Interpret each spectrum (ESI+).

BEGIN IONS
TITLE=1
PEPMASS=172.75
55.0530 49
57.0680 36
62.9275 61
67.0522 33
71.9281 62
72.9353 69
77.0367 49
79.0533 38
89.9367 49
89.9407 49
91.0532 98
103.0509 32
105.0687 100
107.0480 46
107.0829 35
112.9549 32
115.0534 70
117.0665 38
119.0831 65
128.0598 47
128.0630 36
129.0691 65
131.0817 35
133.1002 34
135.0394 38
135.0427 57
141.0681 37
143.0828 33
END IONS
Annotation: Unknown. Elutes at 1544 s.

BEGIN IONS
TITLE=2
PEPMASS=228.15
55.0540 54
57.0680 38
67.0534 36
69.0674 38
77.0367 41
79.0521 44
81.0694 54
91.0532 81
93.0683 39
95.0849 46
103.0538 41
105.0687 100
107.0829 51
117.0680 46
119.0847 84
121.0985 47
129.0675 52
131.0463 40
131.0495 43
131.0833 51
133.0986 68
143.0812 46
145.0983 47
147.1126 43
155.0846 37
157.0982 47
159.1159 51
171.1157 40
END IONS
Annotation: Low-mass fragments fit 55.0540 C4H7+. Elutes at 1544 s.

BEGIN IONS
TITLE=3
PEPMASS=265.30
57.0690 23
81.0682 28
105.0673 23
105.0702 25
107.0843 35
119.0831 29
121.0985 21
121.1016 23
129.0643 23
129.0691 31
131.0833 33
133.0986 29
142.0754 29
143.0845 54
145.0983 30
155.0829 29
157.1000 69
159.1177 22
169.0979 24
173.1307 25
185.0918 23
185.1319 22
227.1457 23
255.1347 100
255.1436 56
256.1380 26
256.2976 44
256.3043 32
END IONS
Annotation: Unassigned. Elutes at 1544 s.

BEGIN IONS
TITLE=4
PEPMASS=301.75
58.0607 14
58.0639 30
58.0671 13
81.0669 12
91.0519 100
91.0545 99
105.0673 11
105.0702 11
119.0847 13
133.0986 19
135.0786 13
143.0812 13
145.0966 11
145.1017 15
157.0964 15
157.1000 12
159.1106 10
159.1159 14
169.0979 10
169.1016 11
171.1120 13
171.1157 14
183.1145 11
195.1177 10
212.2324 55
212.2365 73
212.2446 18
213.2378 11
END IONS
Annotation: Low-mass fragments fit 91.0545 C7H7+. Possible markers: 91.0545 (benzyl or tropylium). Elutes at 1545 s.

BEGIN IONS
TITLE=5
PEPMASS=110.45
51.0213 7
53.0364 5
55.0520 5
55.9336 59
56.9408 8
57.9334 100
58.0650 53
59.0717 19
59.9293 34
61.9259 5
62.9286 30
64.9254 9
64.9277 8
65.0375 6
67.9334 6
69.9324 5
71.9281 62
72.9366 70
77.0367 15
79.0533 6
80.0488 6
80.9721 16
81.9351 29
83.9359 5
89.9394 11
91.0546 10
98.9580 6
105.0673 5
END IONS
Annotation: No annotation. Elutes at 1545 s.

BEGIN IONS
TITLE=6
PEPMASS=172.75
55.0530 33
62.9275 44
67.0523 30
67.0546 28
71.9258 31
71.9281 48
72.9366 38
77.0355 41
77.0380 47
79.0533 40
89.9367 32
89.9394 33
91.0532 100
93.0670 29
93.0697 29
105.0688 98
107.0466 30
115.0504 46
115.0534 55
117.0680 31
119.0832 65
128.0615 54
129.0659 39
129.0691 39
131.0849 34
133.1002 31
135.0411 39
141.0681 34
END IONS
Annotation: Unassigned. Elutes at 1545 s.

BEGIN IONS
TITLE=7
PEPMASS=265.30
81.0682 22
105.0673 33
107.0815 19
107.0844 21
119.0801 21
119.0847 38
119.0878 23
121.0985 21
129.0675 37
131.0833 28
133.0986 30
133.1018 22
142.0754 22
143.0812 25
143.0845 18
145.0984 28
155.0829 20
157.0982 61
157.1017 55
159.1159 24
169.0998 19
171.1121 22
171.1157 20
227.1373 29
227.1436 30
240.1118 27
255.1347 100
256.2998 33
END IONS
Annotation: Unknown. Elutes at 1545 s.

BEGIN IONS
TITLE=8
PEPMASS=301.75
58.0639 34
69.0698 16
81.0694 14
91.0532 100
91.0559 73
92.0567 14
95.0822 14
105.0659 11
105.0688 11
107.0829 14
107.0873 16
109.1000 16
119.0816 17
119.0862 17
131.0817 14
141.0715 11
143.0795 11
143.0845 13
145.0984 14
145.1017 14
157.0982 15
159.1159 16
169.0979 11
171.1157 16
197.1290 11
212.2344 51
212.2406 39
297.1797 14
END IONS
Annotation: Low-mass fragments fit 69.0698 C5H9+. Elutes at 1545 s.

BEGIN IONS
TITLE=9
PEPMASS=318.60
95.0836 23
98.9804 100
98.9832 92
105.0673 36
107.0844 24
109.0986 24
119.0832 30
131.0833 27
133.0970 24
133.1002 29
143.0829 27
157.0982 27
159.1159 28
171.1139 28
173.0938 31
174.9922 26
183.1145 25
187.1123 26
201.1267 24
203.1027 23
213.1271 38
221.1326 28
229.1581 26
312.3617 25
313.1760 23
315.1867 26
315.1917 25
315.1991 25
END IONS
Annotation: No confident match or formula. Elutes at 1545 s.

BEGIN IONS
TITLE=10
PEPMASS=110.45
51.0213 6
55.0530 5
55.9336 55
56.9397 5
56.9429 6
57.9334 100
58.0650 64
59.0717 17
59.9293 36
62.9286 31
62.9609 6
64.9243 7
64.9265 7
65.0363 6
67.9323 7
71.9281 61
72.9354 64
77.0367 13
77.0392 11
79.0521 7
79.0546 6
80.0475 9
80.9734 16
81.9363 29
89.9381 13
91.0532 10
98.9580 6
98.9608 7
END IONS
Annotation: No annotation. Elutes at 1546 s.

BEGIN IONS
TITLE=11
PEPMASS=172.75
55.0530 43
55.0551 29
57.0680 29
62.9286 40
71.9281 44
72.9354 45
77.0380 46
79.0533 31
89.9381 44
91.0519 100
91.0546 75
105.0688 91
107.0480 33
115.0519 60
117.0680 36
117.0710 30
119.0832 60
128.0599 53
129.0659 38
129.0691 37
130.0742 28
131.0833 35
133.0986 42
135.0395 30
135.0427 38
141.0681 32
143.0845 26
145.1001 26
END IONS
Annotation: Unknown. Elutes at 1546 s.

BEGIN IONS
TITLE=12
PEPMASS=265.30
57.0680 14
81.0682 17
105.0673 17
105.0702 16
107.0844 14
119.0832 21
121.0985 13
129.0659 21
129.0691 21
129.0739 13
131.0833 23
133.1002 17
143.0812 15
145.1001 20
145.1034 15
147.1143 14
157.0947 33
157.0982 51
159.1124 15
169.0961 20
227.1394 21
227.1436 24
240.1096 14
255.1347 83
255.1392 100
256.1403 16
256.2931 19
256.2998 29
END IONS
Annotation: No confident match or formula. Elutes at 1546 s.

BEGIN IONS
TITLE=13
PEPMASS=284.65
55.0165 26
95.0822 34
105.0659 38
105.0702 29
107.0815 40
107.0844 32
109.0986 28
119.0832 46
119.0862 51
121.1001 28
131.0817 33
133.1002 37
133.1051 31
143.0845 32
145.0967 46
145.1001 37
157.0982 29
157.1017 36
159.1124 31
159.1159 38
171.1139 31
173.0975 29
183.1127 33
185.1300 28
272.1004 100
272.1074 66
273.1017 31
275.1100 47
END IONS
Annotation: No confident match or formula. Elutes at 1546 s.

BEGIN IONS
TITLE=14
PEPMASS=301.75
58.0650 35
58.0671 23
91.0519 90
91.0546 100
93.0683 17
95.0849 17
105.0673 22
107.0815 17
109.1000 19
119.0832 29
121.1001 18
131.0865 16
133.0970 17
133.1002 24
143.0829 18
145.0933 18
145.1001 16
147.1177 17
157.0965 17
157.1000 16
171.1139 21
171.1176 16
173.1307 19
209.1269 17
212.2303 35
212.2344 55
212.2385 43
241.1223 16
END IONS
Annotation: Low-mass fragments fit 91.0546 C7H7+, 58.0650 C3H8N+. Possible markers: 91.0546 (benzyl or tropylium). Elutes at 1546 s.

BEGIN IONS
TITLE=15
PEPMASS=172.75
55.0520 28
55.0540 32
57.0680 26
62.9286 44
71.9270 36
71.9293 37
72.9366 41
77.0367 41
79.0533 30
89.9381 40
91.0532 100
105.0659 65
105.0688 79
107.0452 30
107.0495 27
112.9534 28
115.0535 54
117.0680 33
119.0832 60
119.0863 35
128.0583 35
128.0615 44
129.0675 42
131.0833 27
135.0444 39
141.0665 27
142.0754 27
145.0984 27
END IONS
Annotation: Not annotated. Elutes at 1546 s.

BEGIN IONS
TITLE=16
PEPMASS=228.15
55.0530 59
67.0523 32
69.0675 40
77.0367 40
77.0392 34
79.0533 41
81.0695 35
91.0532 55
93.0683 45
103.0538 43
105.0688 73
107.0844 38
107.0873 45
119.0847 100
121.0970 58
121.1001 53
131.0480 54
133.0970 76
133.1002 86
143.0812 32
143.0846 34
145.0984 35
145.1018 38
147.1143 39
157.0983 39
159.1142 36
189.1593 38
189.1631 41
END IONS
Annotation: Low-mass fragments fit 121.0970 C4H13N2O2+. Elutes at 1546 s.

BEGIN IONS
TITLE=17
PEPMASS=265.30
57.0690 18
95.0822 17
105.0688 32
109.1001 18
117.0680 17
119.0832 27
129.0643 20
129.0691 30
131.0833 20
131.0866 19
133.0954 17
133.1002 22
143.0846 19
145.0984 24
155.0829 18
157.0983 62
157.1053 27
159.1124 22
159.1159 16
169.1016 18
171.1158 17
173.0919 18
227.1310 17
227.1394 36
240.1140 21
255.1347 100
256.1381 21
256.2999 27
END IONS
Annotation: Not annotated. Elutes at 1546 s.

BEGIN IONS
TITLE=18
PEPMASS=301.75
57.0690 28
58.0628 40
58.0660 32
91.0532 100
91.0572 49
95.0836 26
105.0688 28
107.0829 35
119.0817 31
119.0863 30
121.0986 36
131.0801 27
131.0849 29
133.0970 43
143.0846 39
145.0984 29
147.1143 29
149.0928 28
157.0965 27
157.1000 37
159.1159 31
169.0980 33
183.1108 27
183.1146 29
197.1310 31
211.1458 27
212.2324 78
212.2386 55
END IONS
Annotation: Not annotated. Elutes at 1547 s.

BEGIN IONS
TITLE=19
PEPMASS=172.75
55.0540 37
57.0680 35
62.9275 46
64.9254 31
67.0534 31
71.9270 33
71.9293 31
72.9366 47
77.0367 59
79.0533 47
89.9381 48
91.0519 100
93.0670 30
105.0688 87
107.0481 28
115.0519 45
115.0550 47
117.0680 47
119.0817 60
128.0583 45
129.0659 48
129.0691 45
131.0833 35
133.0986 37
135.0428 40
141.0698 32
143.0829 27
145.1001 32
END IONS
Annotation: Unassigned. Elutes at 1547 s.

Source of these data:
Study organism: Water
Study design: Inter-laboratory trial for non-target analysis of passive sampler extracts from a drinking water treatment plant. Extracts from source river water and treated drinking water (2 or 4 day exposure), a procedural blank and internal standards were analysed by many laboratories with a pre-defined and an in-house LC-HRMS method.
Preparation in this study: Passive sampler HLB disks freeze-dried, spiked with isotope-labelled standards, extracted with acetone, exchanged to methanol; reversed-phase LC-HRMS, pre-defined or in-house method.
Material: drinking water passive sampler extract
Method: in-house method, reversed-phase LC-HRMS
Accession: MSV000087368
